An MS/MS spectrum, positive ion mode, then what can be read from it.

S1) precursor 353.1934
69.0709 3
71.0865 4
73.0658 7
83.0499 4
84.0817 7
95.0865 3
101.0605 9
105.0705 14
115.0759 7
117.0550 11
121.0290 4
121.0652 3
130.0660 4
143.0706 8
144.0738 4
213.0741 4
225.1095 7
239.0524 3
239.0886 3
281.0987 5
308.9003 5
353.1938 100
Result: Fragments with one fitting formula: 130.0660 C9H8N+, 121.0652 C8H9O+, 117.0550 C5H9O3+, 115.0759 C6H11O2+, 105.0705 C8H9+, 101.0605 C5H9O2+, 95.0865 C7H11+, 84.0817 C5H10N+, 83.0499 C5H7O+, 71.0865 C5H11+. No formula scored well. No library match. Elutes at 521 s.

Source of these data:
Organism: Fusarium fujikuroi
Instrument: Q Exactive
Treatment: unconditioned medium control
Medium: high-nitrogen ICI medium (60 mM NH4NO3)
Material: culture extract
Study: Fusarium
MassIVE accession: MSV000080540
